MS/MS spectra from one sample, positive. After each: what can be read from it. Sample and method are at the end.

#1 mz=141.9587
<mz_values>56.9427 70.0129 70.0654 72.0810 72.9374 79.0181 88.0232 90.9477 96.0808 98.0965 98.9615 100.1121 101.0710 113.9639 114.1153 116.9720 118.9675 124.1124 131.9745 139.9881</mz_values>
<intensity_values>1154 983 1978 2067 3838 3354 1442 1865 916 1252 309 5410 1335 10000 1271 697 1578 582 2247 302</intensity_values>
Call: Likely inorganic or metal-containing ion. A better scan would help confirm this. tR 349 s.

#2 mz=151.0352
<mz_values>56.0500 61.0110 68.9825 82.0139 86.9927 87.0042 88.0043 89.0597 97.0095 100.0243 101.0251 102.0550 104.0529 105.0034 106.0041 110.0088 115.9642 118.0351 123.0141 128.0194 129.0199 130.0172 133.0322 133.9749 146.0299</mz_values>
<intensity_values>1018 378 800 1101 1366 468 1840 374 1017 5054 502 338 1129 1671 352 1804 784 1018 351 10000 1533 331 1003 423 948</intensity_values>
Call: Reads as magnesium adduct ion (MgC5H7N2O2+). tR 343 s.

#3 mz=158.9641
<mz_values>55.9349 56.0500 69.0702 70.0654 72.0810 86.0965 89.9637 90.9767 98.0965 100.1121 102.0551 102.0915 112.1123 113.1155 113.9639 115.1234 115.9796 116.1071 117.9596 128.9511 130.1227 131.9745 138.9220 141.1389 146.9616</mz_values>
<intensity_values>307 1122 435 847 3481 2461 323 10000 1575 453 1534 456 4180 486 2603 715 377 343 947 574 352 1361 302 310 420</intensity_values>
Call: Likely inorganic or metal-containing ion. A better scan would help confirm this. tR 360 s.

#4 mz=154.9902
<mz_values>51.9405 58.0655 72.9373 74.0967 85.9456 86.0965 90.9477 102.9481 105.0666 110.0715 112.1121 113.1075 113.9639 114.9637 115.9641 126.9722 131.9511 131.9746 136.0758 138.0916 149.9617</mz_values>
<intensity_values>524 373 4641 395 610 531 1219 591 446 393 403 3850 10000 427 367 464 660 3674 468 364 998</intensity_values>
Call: Likely inorganic or metal-containing ion. tR 341 s.

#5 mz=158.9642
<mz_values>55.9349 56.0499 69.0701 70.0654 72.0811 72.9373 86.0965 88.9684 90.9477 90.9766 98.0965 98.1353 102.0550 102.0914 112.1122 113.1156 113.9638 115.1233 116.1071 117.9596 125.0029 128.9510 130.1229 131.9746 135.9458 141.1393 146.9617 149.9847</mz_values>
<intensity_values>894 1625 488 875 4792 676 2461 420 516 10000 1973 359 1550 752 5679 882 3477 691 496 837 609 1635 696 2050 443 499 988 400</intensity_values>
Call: Likely inorganic or metal-containing ion. A better scan would help confirm this. tR 349 s.

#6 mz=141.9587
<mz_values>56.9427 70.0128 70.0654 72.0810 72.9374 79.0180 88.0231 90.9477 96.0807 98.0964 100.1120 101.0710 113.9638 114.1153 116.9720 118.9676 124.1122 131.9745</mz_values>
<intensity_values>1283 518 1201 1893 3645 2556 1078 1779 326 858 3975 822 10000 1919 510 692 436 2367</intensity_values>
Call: Likely inorganic or metal-containing ion. A better scan would help confirm this. tR 318 s.

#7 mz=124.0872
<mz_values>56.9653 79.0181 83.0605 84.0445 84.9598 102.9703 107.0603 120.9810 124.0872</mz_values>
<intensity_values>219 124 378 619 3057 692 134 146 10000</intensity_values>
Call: Best ion formula, uncertain: C6H10N3+. May be an in-source fragment. tR 328 s.

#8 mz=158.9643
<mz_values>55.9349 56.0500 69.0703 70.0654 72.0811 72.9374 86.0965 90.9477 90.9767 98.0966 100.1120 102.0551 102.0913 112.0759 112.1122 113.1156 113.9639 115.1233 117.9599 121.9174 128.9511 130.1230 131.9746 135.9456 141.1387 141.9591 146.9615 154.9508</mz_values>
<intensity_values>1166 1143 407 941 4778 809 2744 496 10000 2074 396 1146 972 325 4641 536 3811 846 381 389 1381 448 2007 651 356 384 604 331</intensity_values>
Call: Likely inorganic or metal-containing ion. A better scan would help confirm this. tR 339 s.

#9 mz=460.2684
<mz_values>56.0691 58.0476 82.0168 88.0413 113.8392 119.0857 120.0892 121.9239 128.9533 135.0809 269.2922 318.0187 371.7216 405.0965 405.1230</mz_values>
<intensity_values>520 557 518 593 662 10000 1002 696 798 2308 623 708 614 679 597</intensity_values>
<assignment>"" "" "" "" "" "C9H11+" "" "" "" "C9H11O+" "" "" "" "" ""</assignment>
Call: Best ion formula, uncertain: C26H38NO6+. A better scan would help confirm this. tR 331 s.

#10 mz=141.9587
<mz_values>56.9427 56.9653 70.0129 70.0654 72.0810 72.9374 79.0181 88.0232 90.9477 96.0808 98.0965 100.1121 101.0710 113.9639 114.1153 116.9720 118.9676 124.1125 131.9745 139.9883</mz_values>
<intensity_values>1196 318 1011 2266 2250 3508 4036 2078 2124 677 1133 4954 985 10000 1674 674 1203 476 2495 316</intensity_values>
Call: Likely inorganic or metal-containing ion. A better scan would help confirm this. tR 338 s.

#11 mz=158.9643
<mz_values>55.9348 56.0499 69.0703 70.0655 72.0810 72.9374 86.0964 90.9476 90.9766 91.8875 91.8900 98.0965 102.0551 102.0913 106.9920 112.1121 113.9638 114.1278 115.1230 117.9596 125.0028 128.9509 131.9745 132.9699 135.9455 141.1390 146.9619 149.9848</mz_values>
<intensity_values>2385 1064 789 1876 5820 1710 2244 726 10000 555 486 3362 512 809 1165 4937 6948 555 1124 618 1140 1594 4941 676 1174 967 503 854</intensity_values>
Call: Likely inorganic or metal-containing ion. A better scan would help confirm this. tR 317 s.

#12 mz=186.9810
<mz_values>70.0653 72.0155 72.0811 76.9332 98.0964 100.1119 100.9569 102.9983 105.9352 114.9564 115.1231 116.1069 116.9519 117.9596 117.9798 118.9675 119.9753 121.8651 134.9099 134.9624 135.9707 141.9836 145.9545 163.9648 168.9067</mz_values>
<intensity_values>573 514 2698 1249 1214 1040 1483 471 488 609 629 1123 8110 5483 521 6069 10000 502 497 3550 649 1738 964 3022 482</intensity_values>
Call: Likely inorganic or metal-containing ion. tR 352 s.

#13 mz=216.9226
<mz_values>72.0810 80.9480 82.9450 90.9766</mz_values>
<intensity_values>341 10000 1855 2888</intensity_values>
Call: Reads as salt cluster ion (C2O2ClF3Na3+). tR 330 s.

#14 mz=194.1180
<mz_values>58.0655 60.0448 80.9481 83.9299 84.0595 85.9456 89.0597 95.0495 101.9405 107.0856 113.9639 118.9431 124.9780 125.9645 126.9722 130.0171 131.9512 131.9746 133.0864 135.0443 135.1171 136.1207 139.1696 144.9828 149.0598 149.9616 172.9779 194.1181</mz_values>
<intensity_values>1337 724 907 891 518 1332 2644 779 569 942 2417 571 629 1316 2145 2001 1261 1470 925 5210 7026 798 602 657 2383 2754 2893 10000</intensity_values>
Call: Composition C11H16NO2+; not identified further. A better scan would help confirm this. tR 341 s.

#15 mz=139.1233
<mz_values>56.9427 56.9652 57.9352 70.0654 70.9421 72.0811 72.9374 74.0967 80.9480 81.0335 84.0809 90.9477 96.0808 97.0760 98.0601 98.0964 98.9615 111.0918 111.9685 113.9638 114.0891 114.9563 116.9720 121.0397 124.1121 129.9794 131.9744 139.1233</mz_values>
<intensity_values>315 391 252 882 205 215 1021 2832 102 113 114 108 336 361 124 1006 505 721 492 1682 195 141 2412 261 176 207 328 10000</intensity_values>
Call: Best ion formula, uncertain: C8H15N2+. The call may need more than this one scan. tR 337 s.

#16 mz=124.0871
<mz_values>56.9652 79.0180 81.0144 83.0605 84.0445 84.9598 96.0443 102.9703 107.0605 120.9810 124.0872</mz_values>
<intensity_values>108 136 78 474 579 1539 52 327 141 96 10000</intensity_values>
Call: Best ion formula, uncertain: C6H10N3+. The call may need more than this one scan. tR 349 s.

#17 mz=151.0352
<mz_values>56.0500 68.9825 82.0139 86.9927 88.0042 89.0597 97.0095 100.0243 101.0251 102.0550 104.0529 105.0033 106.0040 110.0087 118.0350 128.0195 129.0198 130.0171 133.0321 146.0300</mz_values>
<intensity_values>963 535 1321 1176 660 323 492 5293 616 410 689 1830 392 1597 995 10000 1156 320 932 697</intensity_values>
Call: Reads as magnesium adduct ion (MgC5H7N2O2+). tR 322 s.

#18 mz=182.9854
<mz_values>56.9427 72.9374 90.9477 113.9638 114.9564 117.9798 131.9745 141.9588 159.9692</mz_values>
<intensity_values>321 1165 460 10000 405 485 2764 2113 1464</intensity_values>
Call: Likely inorganic or metal-containing ion. tR 340 s.

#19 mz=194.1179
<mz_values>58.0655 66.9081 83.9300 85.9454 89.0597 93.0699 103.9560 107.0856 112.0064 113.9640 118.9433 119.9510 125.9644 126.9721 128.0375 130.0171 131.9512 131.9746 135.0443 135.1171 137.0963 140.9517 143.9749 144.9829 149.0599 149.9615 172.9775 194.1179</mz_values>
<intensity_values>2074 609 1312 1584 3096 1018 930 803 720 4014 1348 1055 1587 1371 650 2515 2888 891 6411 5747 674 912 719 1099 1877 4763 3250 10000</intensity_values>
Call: Composition C11H16NO2+; not identified further. A better scan would help confirm this. tR 331 s.

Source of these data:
Species: Fusicatenibacter saccharivorans
Acquired on: Q Exactive
Preparation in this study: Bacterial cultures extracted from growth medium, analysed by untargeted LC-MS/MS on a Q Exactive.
Time: 72 h
Strain: G001406335 | Fusicatenibacter saccharivorans DSM 26062
Treatment: no bile acids (control)
Material: bacterial culture
Data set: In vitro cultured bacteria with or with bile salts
Tags: Bile acids, Mono-culture
Accession: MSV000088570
